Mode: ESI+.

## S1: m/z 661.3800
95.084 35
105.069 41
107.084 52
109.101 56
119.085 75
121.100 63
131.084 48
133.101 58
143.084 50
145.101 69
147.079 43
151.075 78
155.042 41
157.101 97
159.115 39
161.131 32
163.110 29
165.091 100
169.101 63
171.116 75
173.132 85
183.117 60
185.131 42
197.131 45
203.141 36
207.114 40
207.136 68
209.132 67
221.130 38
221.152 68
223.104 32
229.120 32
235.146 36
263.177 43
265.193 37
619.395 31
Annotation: Low-mass fragments fit 173.132 C13H17+, 171.116 C13H15+, 169.101 C13H13+, 165.091 C10H13O2+, 157.101 C12H13+, 151.075 C9H11O2+, 145.101 C11H13+, 133.101 C10H13+, 121.100 C9H13+, 119.085 C9H11+, 109.101 C8H13+. Formula: undetermined. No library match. Eluted at 19.1 min.

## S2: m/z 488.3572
57.070 19 C4H9+ (*C(C)(C)C)
58.072 5
67.908 5
89.059 100
91.129 6
107.070 12 C4H11O3+ (*OCCOCCO)
119.049 6 C8H7O+
121.064 94 C8H9O+
133.086 89
135.080 5 C9H11O+
144.981 6
147.080 34 C10H11O+
149.095 5 C10H13O+
165.091 72 C10H13O2+
177.112 9
189.022 6
204.213 6
209.117 22 C12H17O3+
233.189 87 C16H25O+ (*CCOc1ccc(C(C)(C)CC(C)(C)C)cc1)
277.215 69
300.929 5
408.222 5
476.692 5
Annotation: [M+NH4]+ of C26H46O7, probably CC(C)(C)CC(C)(C)c1ccc(OCCOCCOCCOCCOCCOCCO)cc1. Class: Benzene and substituted derivatives. Eluted at 18.8 min.
Structure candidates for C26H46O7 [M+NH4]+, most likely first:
75% CC(C)(C)CC(C)(C)c1ccc(OCCOCCOCCOCCOCCOCCO)cc1
25% something else

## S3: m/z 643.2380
104.107 4 C5H14NO+
297.122 9 C17H17N2O3+
341.113 5 C18H17N2O5+
357.144 6 C19H21N2O5+
425.196 5
439.212 10 C27H27N4O2+
440.217 10 C24H30N3O5+
469.186 36
470.192 17
483.201 40
484.209 35
485.214 4
493.229 4
494.236 7
495.239 12
497.216 4
509.178 6 C28H29O9+
510.180 26 C33H24N3O3+
511.236 50
512.240 25
521.217 47 C31H29N4O4+
522.223 21
527.190 12 C29H27N4O6+
539.227 35
540.232 10
541.204 11 C27H31N3O9+•
542.213 5
544.230 10
555.221 21 C31H31N4O6+
556.230 100
557.233 18
565.207 21 C32H29N4O6+
566.211 7
583.217 30 C32H31N4O7+
584.219 9
599.246 4
Annotation: Likely formula C34H34N4O9 ([M+H]+, ion C34H35N4O9+). Eluted at 18.7 min.

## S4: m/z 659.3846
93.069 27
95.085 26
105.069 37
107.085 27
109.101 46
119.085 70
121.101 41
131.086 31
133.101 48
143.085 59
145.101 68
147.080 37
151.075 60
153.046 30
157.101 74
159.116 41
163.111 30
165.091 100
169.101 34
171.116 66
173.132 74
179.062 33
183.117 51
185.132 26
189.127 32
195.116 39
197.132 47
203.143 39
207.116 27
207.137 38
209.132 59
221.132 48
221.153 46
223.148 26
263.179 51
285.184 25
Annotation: Low-mass fragments fit 173.132 C13H17+, 171.116 C13H15+, 169.101 C13H13+, 165.091 C10H13O2+, 163.111 C11H15O+, 159.116 C12H15+, 157.101 C12H13+, 145.101 C11H13+, 143.085 C11H11+, 133.101 C10H13+, 131.086 C10H11+, 121.101 C9H13+, 119.085 C9H11+, 109.101 C8H13+, 107.085 C8H11+, 105.069 C8H9+, 95.085 C7H11+, 93.069 C7H9+. Candidate ion formulas, none certain: C30H59O15+ (100% of fragment height); C41H56O5P+ (100% of fragment height); C31H55N4O11+ (100% of fragment height). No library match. Eluted at 19.0 min.

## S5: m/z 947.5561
248.136 15 C11H19N3NaO2+
330.177 21 C16H25N3NaO3+
332.194 22 C16H27N3NaO3+
380.193 68 C20H27N3NaO3+
387.200 46
398.204 66
412.220 16
451.267 22
458.273 77
459.268 17
477.246 22
479.264 11
486.272 14 C28H37N3NaO3+
491.262 17
509.273 14
511.288 100
530.330 45
562.339 20
590.330 73
600.313 10
605.340 21
608.341 57
616.307 27
618.327 26
622.352 12
633.327 11 C35H45N4O7+
634.320 20
636.335 12
721.423 37
744.400 29 C35H57N6NaO10+•
747.402 14
762.415 25
763.416 11
816.452 11
873.804 10
875.486 12 C45H68N6NaO10+
Annotation: Ion formula probably C48H76N8NaO10+. Eluted at 18.3 min.

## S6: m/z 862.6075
59.049 11 C3H7O+
83.037 5
103.075 15 C5H11O2+
117.090 14 C6H13O2+
131.070 100 C6H11O3+
168.105 5
190.025 4
259.994 4
351.016 4
433.171 3
470.299 4
628.398 3
647.844 4
Annotation: Ion formula probably C42H88NO16+. Eluted at 18.7 min.
Structure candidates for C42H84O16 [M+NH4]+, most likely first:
8% CC(O)COC(C)COC(C)COC(C)COC(C)COC(C)COC(C)COC(C)COC(C)COC(C)COC(C)COC(C)COC(C)COC(C)C(=O)O (in silico)
5% CC(O)COC(C)COC(C)COC(C)COC(C)COC(C)COC(C)COC(C)COC(C)COC(C)COC(C)COC(C)COC(C)COCCC(=O)O
87% something else

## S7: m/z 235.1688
57.070 2 C4H9+
149.023 2
179.106 17 C11H15O2+
220.125 1
235.169 100 C15H23O2+ (precursor)
Annotation: Likely formula C15H22O2 ([M+H]+, ion C15H23O2+). Eluted at 18.6 min.
Structure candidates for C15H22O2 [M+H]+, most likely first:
26% butyl 4-tert-butylbenzoate, CCCCOC(=O)c1ccc(C(C)(C)C)cc1
8% butan-2-yl 4-tert-butylbenzoate, CCC(C)OC(=O)c1ccc(C(C)(C)C)cc1
66% something else

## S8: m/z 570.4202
57.070 2
71.085 2
85.101 2
87.044 27 C4H7O2+
89.059 58 C4H9O2+
103.039 93 C4H7O3+
103.075 5 C5H11O2+
107.070 5 C4H11O3+
121.050 1
121.086 4
130.086 2
131.070 14 C6H11O3+
133.086 48 C6H13O3+
147.065 9 C6H11O4+
151.096 1
163.096 4 C7H15O4+
175.097 6 C8H15O4+
177.112 7 C8H17O4+
191.092 2
207.123 2
221.140 1
227.200 100 C14H27O2+
Annotation: Likely formula C28H56O10 ([M+NH4]+, ion C28H60NO10+). Class: Carboxylic acids and derivatives. This scan alone may not settle the call. Eluted at 19.2 min.
Structure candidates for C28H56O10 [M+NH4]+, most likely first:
10% CCCCCCCCCCCCOC(=O)COCCOCCOCCOCCOCCOCCOCCO (in silico)
5% CCCCCCCCCCCCOCCOCCOCCOCCOCCOCCOCCOCC(=O)O
85% something else

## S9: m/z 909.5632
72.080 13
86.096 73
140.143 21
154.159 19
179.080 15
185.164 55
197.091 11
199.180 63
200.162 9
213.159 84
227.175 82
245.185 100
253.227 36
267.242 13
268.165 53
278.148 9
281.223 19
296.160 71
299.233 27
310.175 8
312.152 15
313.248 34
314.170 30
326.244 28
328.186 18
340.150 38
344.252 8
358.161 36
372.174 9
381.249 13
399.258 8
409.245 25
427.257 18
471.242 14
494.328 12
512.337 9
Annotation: Low-mass fragments fit 154.159 C10H20N+, 140.143 C9H18N+, 86.096 C5H12N+, 72.080 C4H10N+. Often a marker: 86.096 (leucine or isoleucine immonium); isomers are possible. Formula: undetermined. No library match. Eluted at 18.7 min.

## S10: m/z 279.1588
81.069 3
95.085 14 C7H11+
104.850 3
109.100 9 C8H13+
112.016 4
123.116 4 C9H15+
123.124 3
127.852 3
149.023 100 C8H5O3+
181.784 3
193.049 3
204.042 6
209.962 3
216.253 4
219.056 11
222.103 9
237.127 4
251.141 13
254.876 3
264.114 36
Annotation: Likely formula C16H22O4 ([M+H]+, ion C16H23O4+). Eluted at 19.2 min.
Structure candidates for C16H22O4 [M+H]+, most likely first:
19% Dibutyl phthalate, CCCCOC(=O)c1ccccc1C(=O)OCCCC
4% Diisobutyl phthalate, CC(C)COC(=O)c1ccccc1C(=O)OCC(C)C
4% Octyl hydrogen phthalate, CCCCCCCCOC(=O)c1ccccc1C(=O)O
73% something else

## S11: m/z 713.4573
82.065 8 C5H8N+
94.065 3
95.049 2
105.069 2
107.085 2
108.081 2
121.101 2
126.055 6 C6H8NO2+
133.101 4 C10H13+
142.050 5 C6H8NO3+
144.065 7 C6H10NO3+
148.112 2
150.127 2
152.034 3
160.060 11 C6H10NO4+
160.112 8 C11H14N+
161.096 19 C11H13O+
162.076 3
166.122 3
170.045 11 C7H8NO4+
178.122 37 C11H16NO+
188.055 21 C7H10NO5+
196.133 7 C11H18NO2+
206.066 100 C7H12NO6+
218.066 2
224.076 2
270.096 4
277.252 5 C19H33O+
294.279 4 C19H36NO+
358.309 5 C24H40NO+
370.310 4
384.164 5 C18H26NO8+
426.375 4
442.366 4 C29H48NO2+
454.367 5 C30H48NO2+
472.377 5 C30H50NO3+
Annotation: Ion formula probably C37H65N2O11+. Eluted at 18.5 min.

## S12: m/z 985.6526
72.081 6 C4H10N+
86.096 26 C5H12N+
117.153 3
120.115 3
159.112 12 C7H15N2O2+
173.129 7 C8H17N2O2+
187.108 8 C8H15N2O3+
201.124 9 C9H17N2O3+
212.140 4
226.159 3
230.150 3
240.133 21 C11H18N3O3+
252.232 6 C16H30NO+
267.162 3
270.242 98 C16H32NO2+
280.226 7 C17H30NO2+
298.237 100 C17H32NO3+
322.215 4
337.249 3
351.701 3
355.258 46 C19H35N2O4+
369.333 3
414.295 12
424.281 25
442.288 7
515.691 5
621.424 3
671.087 3
678.950 3
682.840 3
854.946 3
Annotation: Ion formula probably C48H89N8O13+. Eluted at 18.6 min.

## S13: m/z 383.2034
149.023 1
150.999 1
181.083 1
207.062 4 C9H12NaO4+
211.057 2 C8H12NaO5+
225.073 2 C9H14NaO5+
253.068 1
267.120 18 C12H20NaO5+
268.123 1
271.078 2 C10H16NaO7+
281.135 14 C13H22NaO5+
282.139 1
285.131 1
309.128 1
327.141 35 C14H24NaO7+
328.144 2
383.203 100 C18H32NaO7+ (precursor)
Annotation: [M+Na]+ of C18H32O7, probably Tributyl citrate, CCCCOC(=O)CC(O)(CC(=O)OCCCC)C(=O)OCCCC. Eluted at 19.2 min.
Structure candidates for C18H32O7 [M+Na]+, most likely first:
87% Tributyl citrate, CCCCOC(=O)CC(O)(CC(=O)OCCCC)C(=O)OCCCC
6% tris(2-methylpropyl) 2-hydroxypropane-1,2,3-tricarboxylate, CC(C)COC(=O)CC(O)(CC(=O)OCC(C)C)C(=O)OCC(C)C
7% something else

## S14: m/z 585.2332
80.104 3
96.041 3
149.024 6 C8H5O3+
182.835 4
265.826 2
323.014 2
361.850 2
372.695 3
390.186 4
453.191 5 C27H25N4O3+
468.216 6 C30H30NO4+
469.258 5 C29H33N4O2+
479.246 10
497.255 14 C30H33N4O3+
505.223 41 C31H29N4O3+
513.251 16
521.997 3
523.231 14 C31H31N4O4+
539.225 3
541.243 100 C31H33N4O5+
555.511 3
Annotation: Likely formula C32H32N4O7 ([M+H]+, ion C32H33N4O7+). Eluted at 18.4 min.

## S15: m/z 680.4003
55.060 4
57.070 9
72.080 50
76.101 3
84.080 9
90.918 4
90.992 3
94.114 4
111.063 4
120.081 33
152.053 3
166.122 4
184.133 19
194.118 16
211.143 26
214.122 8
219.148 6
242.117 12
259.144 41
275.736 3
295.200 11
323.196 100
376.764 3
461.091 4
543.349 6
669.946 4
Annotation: Ion formula probably C36H58NO11+. This ion alone may not settle the call. Eluted at 18.9 min.

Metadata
Source given for the study: environmental samples
MS platform: Q Exactive
Preparation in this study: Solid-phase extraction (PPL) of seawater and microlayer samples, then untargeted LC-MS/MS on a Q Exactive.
Sample: extract: solid-phase extraction (PPL); material: sea surface microlayer; setting: seaspray mesocosm
Title: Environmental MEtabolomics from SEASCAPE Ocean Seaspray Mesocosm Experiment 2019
Tags: Environmental Metabolomics, Seaspray Aerosol, DOM, Dissolved Organic Matter, Exometabolome
